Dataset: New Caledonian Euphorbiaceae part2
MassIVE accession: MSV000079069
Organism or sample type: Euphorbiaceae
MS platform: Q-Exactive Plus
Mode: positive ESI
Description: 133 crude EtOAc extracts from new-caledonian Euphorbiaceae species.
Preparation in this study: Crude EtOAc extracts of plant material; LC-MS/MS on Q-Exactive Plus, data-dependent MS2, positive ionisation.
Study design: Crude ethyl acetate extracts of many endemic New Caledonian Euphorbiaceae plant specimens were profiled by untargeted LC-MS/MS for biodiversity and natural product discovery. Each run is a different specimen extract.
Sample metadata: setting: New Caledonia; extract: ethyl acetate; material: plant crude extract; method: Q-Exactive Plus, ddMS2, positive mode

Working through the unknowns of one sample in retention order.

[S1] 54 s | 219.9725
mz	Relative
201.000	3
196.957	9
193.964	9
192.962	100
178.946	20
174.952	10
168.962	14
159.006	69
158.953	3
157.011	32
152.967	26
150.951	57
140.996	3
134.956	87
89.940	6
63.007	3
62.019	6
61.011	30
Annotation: Likely inorganic or metal-containing ion.

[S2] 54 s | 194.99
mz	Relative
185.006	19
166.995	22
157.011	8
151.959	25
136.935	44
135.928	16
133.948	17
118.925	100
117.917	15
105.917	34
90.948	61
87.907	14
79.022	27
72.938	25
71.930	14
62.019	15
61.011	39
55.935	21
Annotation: Likely inorganic or metal-containing ion.

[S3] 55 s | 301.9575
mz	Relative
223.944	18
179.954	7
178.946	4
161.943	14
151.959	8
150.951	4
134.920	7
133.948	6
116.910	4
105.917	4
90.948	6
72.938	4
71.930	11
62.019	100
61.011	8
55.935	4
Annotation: Likely inorganic or metal-containing ion.

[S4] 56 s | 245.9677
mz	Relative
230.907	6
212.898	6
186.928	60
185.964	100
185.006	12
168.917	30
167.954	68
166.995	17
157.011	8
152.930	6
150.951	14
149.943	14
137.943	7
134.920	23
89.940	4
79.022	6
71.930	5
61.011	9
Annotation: Likely inorganic or metal-containing ion.

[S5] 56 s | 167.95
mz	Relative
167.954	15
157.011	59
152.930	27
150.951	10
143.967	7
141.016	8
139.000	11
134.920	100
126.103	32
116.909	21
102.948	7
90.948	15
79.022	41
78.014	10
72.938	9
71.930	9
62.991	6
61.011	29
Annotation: Likely inorganic or metal-containing ion.

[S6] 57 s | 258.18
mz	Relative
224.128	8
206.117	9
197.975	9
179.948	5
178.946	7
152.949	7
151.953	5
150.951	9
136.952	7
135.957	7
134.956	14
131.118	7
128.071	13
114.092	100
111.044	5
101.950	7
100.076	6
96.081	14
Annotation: By mass alone: 131.118 C6H15N2O+, 128.071 C6H10NO2+, 114.092 C6H12NO+, 111.044 C6H7O2+, 100.076 C5H10NO+, 96.081 C6H10N+.

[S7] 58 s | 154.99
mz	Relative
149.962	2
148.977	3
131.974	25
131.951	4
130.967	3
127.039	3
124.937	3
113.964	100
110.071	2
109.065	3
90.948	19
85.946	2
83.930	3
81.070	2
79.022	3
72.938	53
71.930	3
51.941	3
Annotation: Likely inorganic or metal-containing ion.

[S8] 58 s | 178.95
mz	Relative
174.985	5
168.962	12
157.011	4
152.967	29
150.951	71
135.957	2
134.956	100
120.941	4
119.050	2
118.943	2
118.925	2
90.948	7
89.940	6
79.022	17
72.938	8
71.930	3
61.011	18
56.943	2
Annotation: Likely inorganic or metal-containing ion.

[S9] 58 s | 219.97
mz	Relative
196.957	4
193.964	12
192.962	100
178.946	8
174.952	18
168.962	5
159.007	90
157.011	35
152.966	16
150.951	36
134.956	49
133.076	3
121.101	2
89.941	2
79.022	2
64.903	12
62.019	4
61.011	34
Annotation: Likely inorganic or metal-containing ion.

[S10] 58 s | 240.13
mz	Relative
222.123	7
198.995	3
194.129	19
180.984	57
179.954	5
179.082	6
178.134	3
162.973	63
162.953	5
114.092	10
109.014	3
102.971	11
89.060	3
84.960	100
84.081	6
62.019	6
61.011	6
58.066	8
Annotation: Not annotated.

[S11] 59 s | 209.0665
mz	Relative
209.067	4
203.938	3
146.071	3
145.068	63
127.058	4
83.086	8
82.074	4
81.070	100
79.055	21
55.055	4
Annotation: Unassigned.

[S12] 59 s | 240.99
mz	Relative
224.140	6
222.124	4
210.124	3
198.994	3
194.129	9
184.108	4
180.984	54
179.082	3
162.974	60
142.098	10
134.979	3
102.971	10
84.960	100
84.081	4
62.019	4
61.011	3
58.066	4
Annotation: Likely inorganic or metal-containing ion.

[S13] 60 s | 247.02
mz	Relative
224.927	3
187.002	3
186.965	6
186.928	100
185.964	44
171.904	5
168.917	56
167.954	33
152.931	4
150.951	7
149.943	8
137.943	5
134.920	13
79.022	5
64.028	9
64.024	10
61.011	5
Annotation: Likely inorganic or metal-containing ion.

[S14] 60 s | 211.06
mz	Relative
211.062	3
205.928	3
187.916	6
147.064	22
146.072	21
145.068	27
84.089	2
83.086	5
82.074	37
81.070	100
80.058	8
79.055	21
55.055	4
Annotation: By mass alone: 146.072 C8H8N3+, 81.070 C6H9+, 79.055 C6H7+.

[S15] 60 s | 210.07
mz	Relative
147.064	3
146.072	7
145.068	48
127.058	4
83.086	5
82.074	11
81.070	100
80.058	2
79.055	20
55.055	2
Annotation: Best ion formula, uncertain: C8H17O2S2+. What was isolated is the M+1 isotope of that ion.

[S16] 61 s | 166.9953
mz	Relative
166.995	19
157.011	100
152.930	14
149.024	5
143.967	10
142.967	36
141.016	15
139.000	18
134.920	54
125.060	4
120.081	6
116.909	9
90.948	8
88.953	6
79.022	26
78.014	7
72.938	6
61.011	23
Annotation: No annotation.

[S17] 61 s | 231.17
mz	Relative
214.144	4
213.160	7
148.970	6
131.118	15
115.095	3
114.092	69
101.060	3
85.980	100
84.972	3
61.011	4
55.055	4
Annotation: By mass alone: 131.118 C6H15N2O+, 114.092 C6H12NO+.

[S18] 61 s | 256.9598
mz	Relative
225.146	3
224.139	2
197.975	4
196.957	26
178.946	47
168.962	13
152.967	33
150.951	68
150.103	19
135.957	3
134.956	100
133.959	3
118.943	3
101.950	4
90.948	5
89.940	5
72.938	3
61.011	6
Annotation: Likely inorganic or metal-containing ion.

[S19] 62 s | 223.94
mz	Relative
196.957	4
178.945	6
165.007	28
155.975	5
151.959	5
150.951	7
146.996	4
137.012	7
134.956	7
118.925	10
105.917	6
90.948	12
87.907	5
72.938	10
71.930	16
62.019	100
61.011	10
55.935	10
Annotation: Likely inorganic or metal-containing ion.

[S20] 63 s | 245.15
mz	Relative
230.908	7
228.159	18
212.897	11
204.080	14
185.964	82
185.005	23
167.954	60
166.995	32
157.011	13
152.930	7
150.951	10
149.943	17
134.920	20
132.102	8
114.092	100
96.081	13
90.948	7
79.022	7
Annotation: By mass alone: 132.102 C6H14NO2+, 114.092 C6H12NO+, 96.081 C6H10N+.

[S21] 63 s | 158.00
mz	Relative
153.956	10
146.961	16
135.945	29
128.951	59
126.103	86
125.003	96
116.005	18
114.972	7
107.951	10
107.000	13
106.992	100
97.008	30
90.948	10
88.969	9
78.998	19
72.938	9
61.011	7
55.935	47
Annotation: Probably not a sample metabolite as such: iron adduct ion, FeC3H11O2Na+. A better scan would help confirm this.

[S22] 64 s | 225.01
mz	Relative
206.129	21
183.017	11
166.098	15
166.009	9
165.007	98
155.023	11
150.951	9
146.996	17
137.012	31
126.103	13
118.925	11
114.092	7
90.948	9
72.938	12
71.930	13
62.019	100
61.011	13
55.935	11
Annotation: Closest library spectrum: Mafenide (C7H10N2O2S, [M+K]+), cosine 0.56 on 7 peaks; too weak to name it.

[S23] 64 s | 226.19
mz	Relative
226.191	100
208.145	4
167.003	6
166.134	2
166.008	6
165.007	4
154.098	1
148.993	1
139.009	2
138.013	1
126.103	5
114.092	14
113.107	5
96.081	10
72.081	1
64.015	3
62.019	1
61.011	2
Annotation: By mass alone: 166.134 C9H16N3+, 154.098 C7H12N3O+, 126.103 C6H12N3+, 114.092 C6H12NO+, 113.107 C6H13N2+, 96.081 C6H10N+, 72.081 C4H10N+.

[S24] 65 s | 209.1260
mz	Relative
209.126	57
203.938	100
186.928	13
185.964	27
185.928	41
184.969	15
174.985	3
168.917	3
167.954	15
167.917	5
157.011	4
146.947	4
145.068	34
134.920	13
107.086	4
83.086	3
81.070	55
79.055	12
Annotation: By mass alone: 81.070 C6H9+.

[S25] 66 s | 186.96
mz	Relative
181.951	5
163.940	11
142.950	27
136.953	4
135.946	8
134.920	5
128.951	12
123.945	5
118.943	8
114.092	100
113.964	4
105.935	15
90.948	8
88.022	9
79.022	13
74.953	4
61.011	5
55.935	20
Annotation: Likely inorganic or metal-containing ion.
